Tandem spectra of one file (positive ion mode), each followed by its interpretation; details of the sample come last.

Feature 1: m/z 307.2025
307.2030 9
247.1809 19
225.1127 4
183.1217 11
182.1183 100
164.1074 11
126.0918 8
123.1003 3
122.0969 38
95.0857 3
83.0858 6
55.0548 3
Tentative composition C17H27N2O3+. Estimated probability 0.51. Retention 209 s.
Fragment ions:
- 307.2030 = precursor
- 247.1809 = C15H23N2O+ (loss of C2H4O2)
- 182.1183 = C10H16NO2+
- 164.1074 = C10H14NO+
- 126.0918 = C7H12NO+
- 122.0969 = C8H12N+
- 83.0858 = C6H11+

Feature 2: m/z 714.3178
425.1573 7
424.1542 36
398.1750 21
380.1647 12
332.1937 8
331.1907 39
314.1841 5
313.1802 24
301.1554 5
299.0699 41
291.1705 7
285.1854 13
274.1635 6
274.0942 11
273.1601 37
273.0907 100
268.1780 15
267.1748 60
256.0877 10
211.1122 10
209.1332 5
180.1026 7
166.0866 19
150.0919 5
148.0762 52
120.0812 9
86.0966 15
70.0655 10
Tentative composition C35H48N5O9S+. Another ion of the same compound would help confirm this. Estimated probability 0.58. Retention 199 s.
Fragment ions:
- 424.1542 = C19H26N3O6S+
- 331.1907 = C20H27O4+
- 299.0699 = C12H15N2O5S+
- 291.1705 = C16H23N2O3+
- 285.1854 = C19H25O2+
- 273.1601 = C16H21N2O2+
- 273.0907 = C11H17N2O4S+
- 180.1026 = C10H14NO2+
- 166.0866 = C9H12NO2+
- 150.0919 = C9H12NO+
- 148.0762 = C9H10NO+
- 120.0812 = C8H10N+
- 86.0966 = C5H12N+
- 70.0655 = C4H8N+

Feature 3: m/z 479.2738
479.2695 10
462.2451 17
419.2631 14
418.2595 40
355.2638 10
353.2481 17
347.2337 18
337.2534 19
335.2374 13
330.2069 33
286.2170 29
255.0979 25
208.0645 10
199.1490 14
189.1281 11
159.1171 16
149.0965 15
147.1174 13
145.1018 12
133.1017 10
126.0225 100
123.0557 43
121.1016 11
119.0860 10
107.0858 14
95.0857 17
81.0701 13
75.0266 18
Tentative composition C25H39N2O7+. Estimated probability 0.74. Retention 241 s.
Fragment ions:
- 418.2595 = C24H36NO5+ (loss of CH3NO2)
- 355.2638 = C24H35O2+
- 353.2481 = C24H33O2+
- 347.2337 = C20H31N2O3+
- 337.2534 = C24H33O+
- 335.2374 = C24H31O+
- 330.2069 = C20H28NO3+
- 286.2170 = C19H28NO+
- 255.0979 = C11H15N2O5+
- 199.1490 = C15H19+
- 189.1281 = C13H17O+
- 159.1171 = C12H15+
- 149.0965 = C10H13O+
- 147.1174 = C11H15+
- 145.1018 = C11H13+
- 133.1017 = C10H13+
- 123.0557 = C6H7N2O+
- 121.1016 = C9H13+
- 119.0860 = C9H11+
- 107.0858 = C8H11+
- 95.0857 = C7H11+
- 81.0701 = C6H9+

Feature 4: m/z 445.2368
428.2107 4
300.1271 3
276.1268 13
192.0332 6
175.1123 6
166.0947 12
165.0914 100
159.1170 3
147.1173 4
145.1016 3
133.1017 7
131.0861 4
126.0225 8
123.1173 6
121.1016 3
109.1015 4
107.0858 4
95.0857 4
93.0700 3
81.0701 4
Tentative composition C21H37N2O6S+. Another ion of the same compound would help confirm this. Estimated probability 0.78. Retention 209 s.
Fragment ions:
- 276.1268 = C12H22NO4S+
- 192.0332 = C6H10NO4S+
- 175.1123 = C12H15O+
- 165.0914 = C10H13O2+
- 147.1173 = C11H15+
- 133.1017 = C10H13+
- 126.0225 = C2H8NO3S+
- 123.1173 = C9H15+
- 95.0857 = C7H11+

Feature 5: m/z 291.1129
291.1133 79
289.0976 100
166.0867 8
Tentative formulas, best first: C18H15N2O2+ 0.87. If right, neutral C18H14N2O2, [M+H]+. Retention 223 s.

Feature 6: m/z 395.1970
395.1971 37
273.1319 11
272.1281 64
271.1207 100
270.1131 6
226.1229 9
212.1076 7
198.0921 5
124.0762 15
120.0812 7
Tentative composition C23H27N2O4+. Estimated probability 0.81. Retention 218 s.
Fragment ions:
- 395.1971 = precursor
- 272.1281 = C16H18NO3+
- 271.1207 = C16H17NO3+•
- 270.1131 = C16H16NO3+
- 226.1229 = C15H16NO+
- 212.1076 = C14H14NO+
- 198.0921 = C13H12NO+
- 124.0762 = C7H10NO+
- 120.0812 = C8H10N+

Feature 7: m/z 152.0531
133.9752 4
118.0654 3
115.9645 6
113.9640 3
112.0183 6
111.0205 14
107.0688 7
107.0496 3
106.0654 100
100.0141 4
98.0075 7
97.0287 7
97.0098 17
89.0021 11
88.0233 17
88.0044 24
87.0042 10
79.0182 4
Likely formula C8H9NS ([M+H]+, ion C8H10NS+). Estimated probability 0.79. Retention 206 s.
Fragment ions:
- 106.0654 = C7H8N+ (loss of CH2S)

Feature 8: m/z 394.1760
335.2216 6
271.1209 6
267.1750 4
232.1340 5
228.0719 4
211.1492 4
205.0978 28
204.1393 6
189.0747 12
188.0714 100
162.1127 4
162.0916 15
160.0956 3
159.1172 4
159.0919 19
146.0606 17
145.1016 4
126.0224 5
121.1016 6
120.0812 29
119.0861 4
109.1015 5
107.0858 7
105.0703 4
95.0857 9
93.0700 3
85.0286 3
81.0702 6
Tentatively CC(=O)NC(Cc1ccccc1)C(=O)NC(Cc1c[nH]c2ccccc12)C(=O)O or a related isomer (C22H23N3O4, [M+H]+). Estimated probability 0.61. Retention 212 s.
Chance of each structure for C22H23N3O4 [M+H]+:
- CC(=O)NC(Cc1ccccc1)C(=O)NC(Cc1c[nH]c2ccccc12)C(=O)O (0.61)
- something else (0.39)
Fragment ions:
- 232.1340 = C14H18NO2+
- 211.1492 = C16H19+
- 205.0978 = C11H13N2O2+
- 204.1393 = C13H18NO+
- 188.0714 = C11H10NO2+
- 162.0916 = C10H12NO+
- 159.0919 = C10H11N2+
- 146.0606 = C9H8NO+
- 145.1016 = C11H13+
- 121.1016 = C9H13+
- 120.0812 = C8H10N+
- 109.1015 = C8H13+
- 107.0858 = C8H11+
- 95.0857 = C7H11+
- 81.0702 = C6H9+

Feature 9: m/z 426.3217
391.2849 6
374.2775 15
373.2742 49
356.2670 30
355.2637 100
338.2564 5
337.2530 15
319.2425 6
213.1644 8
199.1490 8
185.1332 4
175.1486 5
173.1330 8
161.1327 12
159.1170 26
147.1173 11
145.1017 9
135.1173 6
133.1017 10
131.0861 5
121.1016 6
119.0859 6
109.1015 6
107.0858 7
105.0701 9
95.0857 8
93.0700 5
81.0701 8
[M+NH4]+ of C24H40O5; best candidate, uncertain: Muricholic acid, CC(CCC(=O)O)C1CCC2C3C(O)C(O)C4CC(O)CCC4(C)C3CCC12C. Estimated probability 0.54. Retention 240 s.
Chance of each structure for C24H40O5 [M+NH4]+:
- Muricholic acid, CC(CCC(=O)O)C1CCC2C3C(O)C(O)C4CC(O)CCC4(C)C3CCC12C (0.54)
- CC(CCC(=O)O)C1CCC2C3C(O)CC4CC(O)CCC4(C)C3C(O)CC12C (0.05)
- something else (0.41)
Fragment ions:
- 391.2849 = C24H39O4+ (loss of H2O + NH3)
- 373.2742 = C24H37O3+ (loss of 2 H2O + NH3)
- 355.2637 = C24H35O2+ (loss of H9NO3)
- 337.2530 = C24H33O+ (loss of H11NO4)
- 213.1644 = C16H21+
- 199.1490 = C15H19+
- 185.1332 = C14H17+
- 175.1486 = C13H19+
- 173.1330 = C13H17+
- 161.1327 = C12H17+
- 159.1170 = C12H15+
- 147.1173 = C11H15+
- 145.1017 = C11H13+
- 135.1173 = C10H15+
- 133.1017 = C10H13+
- 131.0861 = C10H11+
- 121.1016 = C9H13+
- 119.0859 = C9H11+
- 109.1015 = C8H13+
- 107.0858 = C8H11+
- 105.0701 = C8H9+
- 95.0857 = C7H11+
- 93.0700 = C7H9+
- 81.0701 = C6H9+

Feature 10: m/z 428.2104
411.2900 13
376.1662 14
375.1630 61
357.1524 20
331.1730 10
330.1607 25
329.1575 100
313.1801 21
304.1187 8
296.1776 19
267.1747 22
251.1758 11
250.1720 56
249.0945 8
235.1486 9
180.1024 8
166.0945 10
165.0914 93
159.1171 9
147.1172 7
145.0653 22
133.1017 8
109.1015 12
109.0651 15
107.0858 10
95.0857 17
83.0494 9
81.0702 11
Tentative composition C21H34NO6S+. This scan alone may not settle the call. Estimated probability 0.77. Retention 216 s.
Fragment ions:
- 375.1630 = C21H27O4S+ (loss of 2 H2O + NH3)
- 357.1524 = C21H25O3S+ (loss of H9NO3)
- 331.1730 = C20H27O2S+ (loss of CH7NO4)
- 329.1575 = C20H25O2S+ (loss of CH9NO4)
- 313.1801 = C20H25O3+
- 296.1776 = C20H24O2+•
- 267.1747 = C19H23O+
- 250.1720 = C19H22+•
- 249.0945 = C14H17O2S+
- 235.1486 = C18H19+
- 180.1024 = C10H14NO2+
- 165.0914 = C10H13O2+
- 159.1171 = C12H15+
- 147.1172 = C11H15+
- 145.0653 = C10H9O+
- 133.1017 = C10H13+
- 109.1015 = C8H13+
- 109.0651 = C7H9O+
- 107.0858 = C8H11+
- 95.0857 = C7H11+
- 83.0494 = C5H7O+
- 81.0702 = C6H9+

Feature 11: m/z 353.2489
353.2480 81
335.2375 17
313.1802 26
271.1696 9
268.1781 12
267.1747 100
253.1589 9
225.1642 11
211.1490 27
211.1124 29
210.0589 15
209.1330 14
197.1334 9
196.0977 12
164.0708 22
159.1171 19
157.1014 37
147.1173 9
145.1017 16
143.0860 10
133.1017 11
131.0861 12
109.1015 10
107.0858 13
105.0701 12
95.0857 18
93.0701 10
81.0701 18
Tentative composition C24H33O2+. May be an in-source fragment. Estimated probability 0.79. Retention 200 s.
Fragment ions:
- 353.2480 = precursor
- 335.2375 = C24H31O+ (loss of H2O)
- 271.1696 = C18H23O2+ (loss of C6H10)
- 267.1747 = C19H23O+ (loss of C5H10O)
- 253.1589 = C18H21O+
- 225.1642 = C17H21+
- 211.1490 = C16H19+
- 211.1124 = C15H15O+
- 209.1330 = C16H17+
- 197.1334 = C15H17+
- 159.1171 = C12H15+
- 157.1014 = C12H13+
- 147.1173 = C11H15+
- 145.1017 = C11H13+
- 143.0860 = C11H11+
- 133.1017 = C10H13+
- 131.0861 = C10H11+
- 109.1015 = C8H13+
- 107.0858 = C8H11+
- 105.0701 = C8H9+
- 95.0857 = C7H11+
- 93.0701 = C7H9+
- 81.0701 = C6H9+

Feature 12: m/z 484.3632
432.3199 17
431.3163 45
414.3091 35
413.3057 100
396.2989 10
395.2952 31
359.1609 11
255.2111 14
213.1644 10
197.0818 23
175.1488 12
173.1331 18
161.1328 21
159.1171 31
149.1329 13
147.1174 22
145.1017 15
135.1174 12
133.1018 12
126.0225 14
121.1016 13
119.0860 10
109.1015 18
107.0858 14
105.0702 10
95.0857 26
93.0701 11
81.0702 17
[M+NH4]+ of C27H46O6; probably CC(CCCC(CO)C(=O)O)C1CCC2C3C(O)CC4CC(O)CCC4(C)C3CC(O)C12C or a near isomer. Class: Steroids and steroid derivatives. Estimated probability 0.87. Retention 236 s.
Chance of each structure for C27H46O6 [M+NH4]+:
- CC(CCC(O)C(C)C(=O)O)C1CCC2C3C(O)CC4CC(O)CCC4(C)C3CC(O)C12C (0.09)
- CC(CCCC(CO)C(=O)O)C1CCC2C3C(O)CC4CC(O)CCC4(C)C3CC(O)C12C (0.08)
- CC(CCCC(C)C1CCC2C3C(O)CC4CC(O)CC(O)C4(C)C3CC(O)C12C)C(=O)O (0.03)
- something else (0.80)
Fragment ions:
- 431.3163 = C27H43O4+ (loss of 2 H2O + NH3)
- 413.3057 = C27H41O3+ (loss of H9NO3)
- 395.2952 = C27H39O2+ (loss of H11NO4)
- 255.2111 = C19H27+
- 213.1644 = C16H21+
- 197.0818 = C10H13O4+
- 175.1488 = C13H19+
- 173.1331 = C13H17+
- 161.1328 = C12H17+
- 159.1171 = C12H15+
- 149.1329 = C11H17+
- 147.1174 = C11H15+
- 145.1017 = C11H13+
- 135.1174 = C10H15+
- 133.1018 = C10H13+
- 121.1016 = C9H13+
- 119.0860 = C9H11+
- 109.1015 = C8H13+
- 107.0858 = C8H11+
- 105.0702 = C8H9+
- 95.0857 = C7H11+
- 93.0701 = C7H9+
- 81.0702 = C6H9+

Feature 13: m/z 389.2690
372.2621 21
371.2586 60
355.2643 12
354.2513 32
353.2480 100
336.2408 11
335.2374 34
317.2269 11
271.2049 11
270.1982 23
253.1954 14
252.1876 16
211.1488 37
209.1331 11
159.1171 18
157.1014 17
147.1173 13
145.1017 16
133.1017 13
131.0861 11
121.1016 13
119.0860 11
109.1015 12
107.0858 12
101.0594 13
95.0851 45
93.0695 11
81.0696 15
[M+H-2H2O]+ of C24H40O6; probably CC(CCC(=O)O)C1CCC2C3C(O)C(O)C4CC(O)CCC4(C)C3CC(O)C12C or a near isomer. Estimated probability 0.82. Retention 207 s.
Chance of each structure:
- 3beta,7alpha,12alpha-Trihydroxychol-5-en-24-oic Acid, CC(CCC(=O)O)C1CCC2C3C(O)C=C4CC(O)CCC4(C)C3CC(O)C12C as [M+H-H2O]+ (0.11)
- CC(CCC(=O)O)C1CCC2C3C(O)C(O)C4CC(O)CCC4(C)C3CC(O)C12C as [M+H-2H2O]+ (0.05)
- CC(CCC(=O)O)C1CCC2C3C(=O)C(O)C4CC(O)CCC4(C)C3CCC12C as [M+H-H2O]+ (0.04)
- something else (0.80)
Fragment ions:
- 371.2586 = C24H35O3+ (loss of H2O)
- 353.2480 = C24H33O2+ (loss of 2 H2O)
- 335.2374 = C24H31O+ (loss of 3 H2O)
- 317.2269 = C24H29+ (loss of H8O4)
- 270.1982 = C19H26O+•
- 253.1954 = C19H25+
- 252.1876 = C19H24+•
- 211.1488 = C16H19+
- 209.1331 = C16H17+
- 159.1171 = C12H15+
- 157.1014 = C12H13+
- 147.1173 = C11H15+
- 145.1017 = C11H13+
- 133.1017 = C10H13+
- 131.0861 = C10H11+
- 121.1016 = C9H13+
- 119.0860 = C9H11+
- 109.1015 = C8H13+
- 107.0858 = C8H11+
- 101.0594 = C5H9O2+
- 95.0851 = C7H11+
- 93.0695 = C7H9+
- 81.0696 = C6H9+

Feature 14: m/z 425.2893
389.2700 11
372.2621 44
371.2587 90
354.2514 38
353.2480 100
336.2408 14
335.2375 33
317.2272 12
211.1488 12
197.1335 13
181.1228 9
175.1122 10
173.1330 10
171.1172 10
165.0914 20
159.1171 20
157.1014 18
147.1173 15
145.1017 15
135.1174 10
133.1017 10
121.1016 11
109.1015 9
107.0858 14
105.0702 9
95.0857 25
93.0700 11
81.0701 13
Tentative composition C24H41O6+. Estimated probability 0.81. Retention 215 s.
Fragment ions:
- 389.2700 = C24H37O4+ (loss of 2 H2O)
- 371.2587 = C24H35O3+ (loss of 3 H2O)
- 353.2480 = C24H33O2+ (loss of H8O4)
- 335.2375 = C24H31O+ (loss of H10O5)
- 211.1488 = C16H19+
- 197.1335 = C15H17+
- 181.1228 = C11H17O2+
- 175.1122 = C12H15O+
- 173.1330 = C13H17+
- 171.1172 = C13H15+
- 165.0914 = C10H13O2+
- 159.1171 = C12H15+
- 157.1014 = C12H13+
- 147.1173 = C11H15+
- 145.1017 = C11H13+
- 135.1174 = C10H15+
- 133.1017 = C10H13+
- 121.1016 = C9H13+
- 109.1015 = C8H13+
- 107.0858 = C8H11+
- 105.0702 = C8H9+
- 95.0857 = C7H11+
- 93.0700 = C7H9+
- 81.0701 = C6H9+

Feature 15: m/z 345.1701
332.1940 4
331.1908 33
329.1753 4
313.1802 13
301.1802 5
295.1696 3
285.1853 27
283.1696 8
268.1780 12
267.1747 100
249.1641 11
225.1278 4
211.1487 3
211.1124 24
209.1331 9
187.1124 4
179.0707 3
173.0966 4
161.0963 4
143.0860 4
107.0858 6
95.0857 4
Tentative composition C20H25O5+. Estimated probability 0.70. Retention 204 s.
Fragment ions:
- 301.1802 = C19H25O3+ (loss of CO2)
- 283.1696 = C19H23O2+ (loss of CH2O3)
- 267.1747 = C19H23O+ (loss of CH2O4)
- 249.1641 = C19H21+ (loss of CH4O5)
- 211.1124 = C15H15O+
- 209.1331 = C16H17+
- 187.1124 = C13H15O+
- 161.0963 = C11H13O+
- 107.0858 = C8H11+
- 95.0857 = C7H11+

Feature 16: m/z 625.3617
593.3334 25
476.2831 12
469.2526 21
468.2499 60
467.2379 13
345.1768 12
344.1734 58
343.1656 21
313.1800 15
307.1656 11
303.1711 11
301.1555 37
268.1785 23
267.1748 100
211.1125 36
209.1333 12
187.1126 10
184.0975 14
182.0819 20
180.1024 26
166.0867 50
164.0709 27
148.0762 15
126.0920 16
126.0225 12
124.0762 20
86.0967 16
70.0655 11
By mass alone: 126.0920 C7H12NO+, 124.0762 C7H10NO+, 86.0967 C5H12N+, 70.0655 C4H8N+. Retention 202 s.

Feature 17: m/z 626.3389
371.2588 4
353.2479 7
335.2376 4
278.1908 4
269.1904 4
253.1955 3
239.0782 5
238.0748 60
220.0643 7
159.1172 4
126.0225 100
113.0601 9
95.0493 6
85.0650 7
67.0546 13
By mass alone: 113.0601 C6H9O2+, 95.0493 C6H7O+, 85.0650 C5H9O+, 67.0546 C5H7+. Retention 225 s.

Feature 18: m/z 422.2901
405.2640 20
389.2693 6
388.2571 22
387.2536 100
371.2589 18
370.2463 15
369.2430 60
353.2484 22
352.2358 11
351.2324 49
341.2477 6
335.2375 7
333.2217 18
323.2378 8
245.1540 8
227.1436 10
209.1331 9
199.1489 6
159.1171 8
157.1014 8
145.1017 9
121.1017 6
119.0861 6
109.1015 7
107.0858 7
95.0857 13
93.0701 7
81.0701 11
Tentatively 3a-7,12-diketo-cholanic-acid, CC(CCC(=O)O)C1CCC2C3C(=O)CC4CC(O)CCC4(C)C3CC(=O)C12C or a related isomer (C24H36O5, [M+NH4]+). Class: Steroids and steroid derivatives. Estimated probability 0.65. Retention 228 s.
Chance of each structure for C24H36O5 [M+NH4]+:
- 3a-7,12-diketo-cholanic-acid, CC(CCC(=O)O)C1CCC2C3C(=O)CC4CC(O)CCC4(C)C3CC(=O)C12C (0.34)
- 3alpha-Hydroxy-1,7-dioxo-5beta-cholan-24-oic Acid, CC(CCC(=O)O)C1CCC2C3C(=O)CC4CC(O)CC(=O)C4(C)C3CCC12C (0.05)
- CC(CCC(=O)O)C1CCC2C3CC(=O)C4CC(=O)CCC4(C)C3CC(O)C12C (0.03)
- something else (0.58)
Fragment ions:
- 405.2640 = C24H37O5+ (loss of NH3)
- 387.2536 = C24H35O4+ (loss of H2O + NH3)
- 369.2430 = C24H33O3+ (loss of 2 H2O + NH3)
- 351.2324 = C24H31O2+ (loss of H9NO3)
- 341.2477 = C23H33O2+ (loss of CH7NO3)
- 333.2217 = C24H29O+ (loss of H11NO4)
- 323.2378 = C23H31O+ (loss of CH9NO4)
- 245.1540 = C16H21O2+
- 227.1436 = C16H19O+
- 209.1331 = C16H17+
- 199.1489 = C15H19+
- 159.1171 = C12H15+
- 157.1014 = C12H13+
- 145.1017 = C11H13+
- 121.1017 = C9H13+
- 119.0861 = C9H11+
- 109.1015 = C8H13+
- 107.0858 = C8H11+
- 95.0857 = C7H11+
- 93.0701 = C7H9+
- 81.0701 = C6H9+

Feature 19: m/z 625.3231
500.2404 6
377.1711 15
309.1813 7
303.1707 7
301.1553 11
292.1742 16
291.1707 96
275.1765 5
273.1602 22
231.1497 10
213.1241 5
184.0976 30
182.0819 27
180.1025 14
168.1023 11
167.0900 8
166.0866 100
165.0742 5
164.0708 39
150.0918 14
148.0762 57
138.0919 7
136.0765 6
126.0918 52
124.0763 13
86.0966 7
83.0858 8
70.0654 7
Tentative composition C33H45N4O8+. Estimated probability 0.74. Retention 210 s.
Fragment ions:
- 500.2404 = C26H34N3O7+
- 377.1711 = C19H25N2O6+
- 309.1813 = C16H25N2O4+
- 303.1707 = C17H23N2O3+
- 301.1553 = C17H21N2O3+
- 291.1707 = C16H23N2O3+
- 275.1765 = C16H23N2O2+
- 273.1602 = C16H21N2O2+
- 231.1497 = C14H19N2O+
- 213.1241 = C10H17N2O3+
- 184.0976 = C9H14NO3+
- 182.0819 = C9H12NO3+
- 180.1025 = C10H14NO2+
- 168.1023 = C9H14NO2+
- 166.0866 = C9H12NO2+
- 164.0708 = C9H10NO2+
- 150.0918 = C9H12NO+
- 148.0762 = C9H10NO+
- 138.0919 = C8H12NO+
- 136.0765 = C8H10NO+
- 126.0918 = C7H12NO+
- 124.0763 = C7H10NO+
- 86.0966 = C5H12N+
- 83.0858 = C6H11+
- 70.0654 = C4H8N+

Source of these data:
Source: Mus musculus
MS platform: Q-Exactive
Study design: Apoe knockout mice were fed a high fat high cholesterol or regular chow diet and exposed to intermittent hypoxia and hypercapnia or room air for 10 weeks. Fecal metabolomes were profiled longitudinally by LC-MS/MS to see how diet and gas exposure change the gut metabolome.
Genotype: Apoe knockout
Material: feces
Dataset: ApoEKO IHC mousegut
